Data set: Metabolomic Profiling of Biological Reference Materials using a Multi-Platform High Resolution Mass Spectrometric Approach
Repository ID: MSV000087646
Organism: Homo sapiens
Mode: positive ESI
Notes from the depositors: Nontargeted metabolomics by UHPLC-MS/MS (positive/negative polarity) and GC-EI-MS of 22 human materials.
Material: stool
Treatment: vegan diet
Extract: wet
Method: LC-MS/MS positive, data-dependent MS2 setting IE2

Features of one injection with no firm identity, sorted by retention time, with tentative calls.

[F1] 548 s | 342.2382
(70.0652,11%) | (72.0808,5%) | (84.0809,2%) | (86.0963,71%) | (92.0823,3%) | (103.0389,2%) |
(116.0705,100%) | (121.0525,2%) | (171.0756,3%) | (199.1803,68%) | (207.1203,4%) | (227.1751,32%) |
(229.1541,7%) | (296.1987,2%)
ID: Tentatively Ile-Ile-Pro, CCC(C)C(N)C(=O)NC(C(=O)N1CCCC1C(=O)O)C(C)CC or a related isomer (C17H31N3O4, [M+H]+). Likely class: Carboxylic acids and derivatives. Estimated probability 0.52.
Structure candidates for C17H31N3O4 [M+H]+, most likely first: 0.25 Ile-Ile-Pro, CCC(C)C(N)C(=O)NC(C(=O)N1CCCC1C(=O)O)C(C)CC; 0.08 Ile-Leu-Pro, CCC(C)C(N)C(=O)NC(CC(C)C)C(=O)N1CCCC1C(=O)O; 0.05 Leu-Ile-Pro, CCC(C)C(NC(=O)C(N)CC(C)C)C(=O)N1CCCC1C(=O)O; 0.05 Leu-Leu-Pro, CC(C)CC(N)C(=O)NC(CC(C)C)C(=O)N1CCCC1C(=O)O; 0.57 other

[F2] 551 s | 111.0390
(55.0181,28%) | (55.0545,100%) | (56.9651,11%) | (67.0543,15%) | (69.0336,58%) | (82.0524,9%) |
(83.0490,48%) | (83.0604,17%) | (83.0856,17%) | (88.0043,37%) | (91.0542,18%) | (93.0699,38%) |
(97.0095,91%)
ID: No confident formula. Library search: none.

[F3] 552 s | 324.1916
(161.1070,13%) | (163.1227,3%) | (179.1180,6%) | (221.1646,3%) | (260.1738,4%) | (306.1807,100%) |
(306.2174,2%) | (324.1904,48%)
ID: Losses from the precursor: H2O to 306.1807. Tentative composition C16H26N3O4+. A better scan would help confirm this. Estimated probability 0.61.
Structure candidates for C16H25N3O4 [M+H]+, most likely first: 0.18 CC1CC(C(=O)O)CN(C(=O)NC2CC3CCCCN3C2=O)C1; 0.03 COCc1cc(CC2(NC3CCN(C(C)=O)CC3)COC2)no1; 0.79 other

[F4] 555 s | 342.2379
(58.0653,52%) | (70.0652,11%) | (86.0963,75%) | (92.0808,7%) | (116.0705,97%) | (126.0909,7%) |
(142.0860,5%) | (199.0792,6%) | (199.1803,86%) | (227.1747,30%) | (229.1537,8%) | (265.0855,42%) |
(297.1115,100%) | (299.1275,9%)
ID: Composition C17H32N3O4+; not identified further. Estimated probability 1.00.

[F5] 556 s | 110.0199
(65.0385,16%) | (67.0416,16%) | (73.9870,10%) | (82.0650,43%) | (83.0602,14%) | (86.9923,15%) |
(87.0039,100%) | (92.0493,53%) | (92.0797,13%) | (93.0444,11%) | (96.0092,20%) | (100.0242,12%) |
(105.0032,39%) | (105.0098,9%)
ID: Reads as magnesium adduct ion (MgC2H4N3O+). A better scan would help confirm this. Estimated probability 0.90.

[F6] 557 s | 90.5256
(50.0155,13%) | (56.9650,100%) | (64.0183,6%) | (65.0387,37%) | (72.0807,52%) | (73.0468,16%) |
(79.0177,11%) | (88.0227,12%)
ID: No confident formula. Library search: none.

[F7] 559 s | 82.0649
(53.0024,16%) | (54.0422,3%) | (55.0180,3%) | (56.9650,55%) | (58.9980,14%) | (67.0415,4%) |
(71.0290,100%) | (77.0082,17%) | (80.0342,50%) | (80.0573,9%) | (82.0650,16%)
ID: Composition C5H8N+; not identified further. This ion alone may not settle the call. Some main peaks are unassigned, so the spectrum may be mixed.

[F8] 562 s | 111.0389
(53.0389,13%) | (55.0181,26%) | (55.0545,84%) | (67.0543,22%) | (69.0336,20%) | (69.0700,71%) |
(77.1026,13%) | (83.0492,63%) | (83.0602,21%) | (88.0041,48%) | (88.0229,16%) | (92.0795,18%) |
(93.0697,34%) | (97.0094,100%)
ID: No confident formula. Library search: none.

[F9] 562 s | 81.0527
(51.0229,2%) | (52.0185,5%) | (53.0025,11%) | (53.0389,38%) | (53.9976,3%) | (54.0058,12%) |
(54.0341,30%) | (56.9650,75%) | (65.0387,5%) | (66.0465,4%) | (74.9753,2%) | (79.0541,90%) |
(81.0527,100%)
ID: No confident formula. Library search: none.

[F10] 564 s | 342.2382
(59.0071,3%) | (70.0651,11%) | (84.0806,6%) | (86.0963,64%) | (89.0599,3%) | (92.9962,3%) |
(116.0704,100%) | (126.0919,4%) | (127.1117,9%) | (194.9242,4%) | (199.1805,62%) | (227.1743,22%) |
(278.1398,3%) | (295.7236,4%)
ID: Tentatively Ile-Ile-Pro, CCC(C)C(N)C(=O)NC(C(=O)N1CCCC1C(=O)O)C(C)CC or a related isomer (C17H31N3O4, [M+H]+). Likely class: Carboxylic acids and derivatives. Estimated probability 0.52.
Structure candidates for C17H31N3O4 [M+H]+, most likely first: 0.25 Ile-Ile-Pro, CCC(C)C(N)C(=O)NC(C(=O)N1CCCC1C(=O)O)C(C)CC; 0.08 Ile-Leu-Pro, CCC(C)C(N)C(=O)NC(CC(C)C)C(=O)N1CCCC1C(=O)O; 0.05 Leu-Ile-Pro, CCC(C)C(NC(=O)C(N)CC(C)C)C(=O)N1CCCC1C(=O)O; 0.05 Leu-Leu-Pro, CC(C)CC(N)C(=O)NC(CC(C)C)C(=O)N1CCCC1C(=O)O; 0.57 other

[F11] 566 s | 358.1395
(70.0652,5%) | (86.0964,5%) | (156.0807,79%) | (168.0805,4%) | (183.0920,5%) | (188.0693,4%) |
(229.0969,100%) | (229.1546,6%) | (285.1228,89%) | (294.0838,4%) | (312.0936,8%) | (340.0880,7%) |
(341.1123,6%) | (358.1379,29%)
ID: Losses from the precursor: C5H7NO3 to 229.0969. Tentative composition C18H20N3O5+. Estimated probability 0.68.

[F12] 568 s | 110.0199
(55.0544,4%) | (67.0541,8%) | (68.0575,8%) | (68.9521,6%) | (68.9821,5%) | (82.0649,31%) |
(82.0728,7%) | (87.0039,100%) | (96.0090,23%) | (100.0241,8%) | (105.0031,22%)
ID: Reads as magnesium adduct ion (MgC2H4N3O+). A better scan would help confirm this. Estimated probability 0.90.

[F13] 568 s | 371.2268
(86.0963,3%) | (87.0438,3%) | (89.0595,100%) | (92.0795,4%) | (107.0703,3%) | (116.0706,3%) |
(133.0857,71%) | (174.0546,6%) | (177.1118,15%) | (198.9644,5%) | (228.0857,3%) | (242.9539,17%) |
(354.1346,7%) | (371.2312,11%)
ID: [M+H]+ of C16H34O9, probably Octaethylene glycol, OCCOCCOCCOCCOCCOCCOCCOCCO. Likely class: Organooxygen compounds. Estimated probability 0.89.
Structure candidates for C16H34O9 [M+H]+, most likely first: 0.89 Octaethylene glycol, OCCOCCOCCOCCOCCOCCOCCOCCO; 0.11 other

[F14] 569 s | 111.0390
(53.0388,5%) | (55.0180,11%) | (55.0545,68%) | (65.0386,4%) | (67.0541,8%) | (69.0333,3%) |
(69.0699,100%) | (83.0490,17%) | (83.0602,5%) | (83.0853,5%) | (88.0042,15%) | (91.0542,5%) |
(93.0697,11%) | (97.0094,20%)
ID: No confident formula. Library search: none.

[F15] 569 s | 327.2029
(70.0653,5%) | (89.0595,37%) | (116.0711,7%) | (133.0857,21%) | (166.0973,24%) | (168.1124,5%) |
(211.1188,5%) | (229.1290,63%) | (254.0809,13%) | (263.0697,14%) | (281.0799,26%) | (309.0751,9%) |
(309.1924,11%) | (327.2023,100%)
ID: Losses from the precursor: H2O to 309.1924. Tentative composition C15H27N4O4+. A better scan would help confirm this. Estimated probability 0.71.

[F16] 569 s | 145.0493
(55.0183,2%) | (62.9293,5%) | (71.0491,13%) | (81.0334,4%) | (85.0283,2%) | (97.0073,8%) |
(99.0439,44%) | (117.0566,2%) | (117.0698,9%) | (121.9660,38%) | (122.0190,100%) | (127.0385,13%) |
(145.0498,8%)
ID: Losses from the precursor: H2O to 127.0385, CH2O2 to 99.0439, C2H2O3 to 71.0491. Composition C6H9O4+; not identified further. Some main peaks are unassigned, so the spectrum may be mixed.

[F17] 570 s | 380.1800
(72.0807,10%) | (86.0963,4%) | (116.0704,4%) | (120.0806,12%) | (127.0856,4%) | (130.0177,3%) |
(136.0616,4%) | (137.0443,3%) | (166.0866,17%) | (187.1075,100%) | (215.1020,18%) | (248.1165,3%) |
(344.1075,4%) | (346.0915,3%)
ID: Tentative composition C18H26N3O6+. A better scan would help confirm this. Estimated probability 0.73.
Structure candidates for C18H25N3O6 [M+H]+, most likely first: 0.18 Asp-Val-Phe, CC(C)C(NC(=O)C(N)CC(=O)O)C(=O)NC(Cc1ccccc1)C(=O)O; 0.82 other

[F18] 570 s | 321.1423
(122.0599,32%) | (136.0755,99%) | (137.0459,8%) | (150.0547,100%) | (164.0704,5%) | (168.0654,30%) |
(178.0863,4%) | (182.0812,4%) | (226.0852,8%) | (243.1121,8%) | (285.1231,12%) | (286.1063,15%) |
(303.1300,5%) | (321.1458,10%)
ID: Losses from the precursor: H2O + NH3 to 286.1063. Tentative composition C16H21N2O5+. Estimated probability 0.56.
Structure candidates for C16H20N2O5 [M+H]+, most likely first: 0.07 CC1=C(O)C(=CO)C(CO)=CN1Cc1cnc(C)c(O)c1CO; 0.04 Cc1ncc(Cc2nc(C)c(O)c(CO)c2CO)c(CO)c1O; 0.04 Cc1ncc(CO)c(Cc2nc(C)c(O)c(CO)c2CO)c1O; 0.03 CC1=C(O)C(=CO)C(CO)=CN1Cc1c(CO)cnc(C)c1O; 0.82 other

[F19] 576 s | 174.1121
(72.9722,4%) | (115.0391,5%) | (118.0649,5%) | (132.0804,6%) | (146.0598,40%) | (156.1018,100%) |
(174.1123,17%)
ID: Losses from the precursor: H2O to 156.1018. Tentative composition C8H16NO3+. Estimated probability 0.81.

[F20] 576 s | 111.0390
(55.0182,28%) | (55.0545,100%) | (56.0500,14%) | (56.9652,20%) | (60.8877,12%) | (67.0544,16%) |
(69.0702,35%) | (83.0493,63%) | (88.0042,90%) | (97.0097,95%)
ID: No confident formula. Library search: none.

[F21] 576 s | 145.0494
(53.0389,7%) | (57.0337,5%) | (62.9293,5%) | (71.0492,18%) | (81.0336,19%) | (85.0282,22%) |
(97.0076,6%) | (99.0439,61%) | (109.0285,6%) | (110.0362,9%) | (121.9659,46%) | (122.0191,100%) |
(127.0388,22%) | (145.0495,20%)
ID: Losses from the precursor: H2O to 127.0388, CH2O2 to 99.0439, C2H4O2 to 85.0282, CH2O2 + H2O to 81.0336. Composition C6H9O4+; not identified further.

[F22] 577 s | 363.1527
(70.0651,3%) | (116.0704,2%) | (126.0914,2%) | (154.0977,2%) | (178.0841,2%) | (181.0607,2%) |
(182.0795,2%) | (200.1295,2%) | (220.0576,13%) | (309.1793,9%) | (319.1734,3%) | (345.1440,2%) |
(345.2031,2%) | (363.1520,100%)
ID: Tentative composition C16H24N2NaO6+. This ion alone may not settle the call. Estimated probability 0.72.

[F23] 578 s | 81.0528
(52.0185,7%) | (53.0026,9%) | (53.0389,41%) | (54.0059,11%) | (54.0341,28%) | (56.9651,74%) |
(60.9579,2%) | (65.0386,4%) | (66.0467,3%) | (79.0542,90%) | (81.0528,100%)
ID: No confident formula. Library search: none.

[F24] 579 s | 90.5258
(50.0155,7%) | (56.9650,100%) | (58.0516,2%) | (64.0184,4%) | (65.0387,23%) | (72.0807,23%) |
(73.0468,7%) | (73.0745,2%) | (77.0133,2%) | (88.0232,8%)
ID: No confident formula. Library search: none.

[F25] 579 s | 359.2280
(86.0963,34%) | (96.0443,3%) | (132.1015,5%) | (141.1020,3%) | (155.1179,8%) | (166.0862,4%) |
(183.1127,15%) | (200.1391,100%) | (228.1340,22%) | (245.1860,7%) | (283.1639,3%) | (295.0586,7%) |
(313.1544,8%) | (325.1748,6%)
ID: Tentatively Asn-Leu-Ile, CCC(C)C(NC(=O)C(CC(C)C)NC(=O)C(N)CC(N)=O)C(=O)O or a related isomer (C16H30N4O5, [M+H]+). Likely class: Polypeptides. Estimated probability 0.52.

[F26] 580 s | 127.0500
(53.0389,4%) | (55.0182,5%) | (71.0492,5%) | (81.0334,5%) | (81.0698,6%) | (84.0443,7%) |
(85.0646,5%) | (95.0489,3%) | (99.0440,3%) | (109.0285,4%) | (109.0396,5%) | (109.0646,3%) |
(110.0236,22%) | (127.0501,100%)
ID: Losses from the precursor: NH3 to 110.0236, H2O to 109.0396, HNCO to 84.0443. [M+H]+ of C5H6N2O2, probably Thymine, Cc1cnc(O)nc1O. Likely class: Diazines. Estimated probability 0.86.
Structure candidates for C5H6N2O2 [M+H]+, most likely first: 0.86 Thymine, Cc1cnc(O)nc1O; 0.14 other

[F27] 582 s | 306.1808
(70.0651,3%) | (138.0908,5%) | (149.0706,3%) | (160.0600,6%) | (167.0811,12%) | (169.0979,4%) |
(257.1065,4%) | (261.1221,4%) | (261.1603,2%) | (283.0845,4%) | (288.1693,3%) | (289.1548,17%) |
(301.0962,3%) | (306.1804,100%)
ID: Losses from the precursor: NH3 to 289.1548, H2O to 288.1693, CH3NO to 261.1603, C2H7N to 261.1221. Tentative composition C16H24N3O3+. Estimated probability 0.86.

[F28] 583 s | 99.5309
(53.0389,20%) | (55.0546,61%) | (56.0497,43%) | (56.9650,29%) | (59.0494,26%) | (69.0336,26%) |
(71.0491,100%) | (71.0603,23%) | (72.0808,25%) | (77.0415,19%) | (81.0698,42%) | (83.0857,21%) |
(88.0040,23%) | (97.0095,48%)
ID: No confident formula. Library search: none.

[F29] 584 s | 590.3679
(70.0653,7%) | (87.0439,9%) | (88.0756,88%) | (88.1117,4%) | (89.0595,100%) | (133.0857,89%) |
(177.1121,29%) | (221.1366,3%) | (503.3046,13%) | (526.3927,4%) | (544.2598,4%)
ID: Small ions: 133.0857 C6H13O3+, 89.0595 C4H9O2+, 88.0756 C4H10NO+. Possible markers: 133.0857 (polyethylene glycol unit), 89.0595 (polyethylene glycol unit). Tentative formulas, best first: C33H52NO8+, score 0.81. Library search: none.
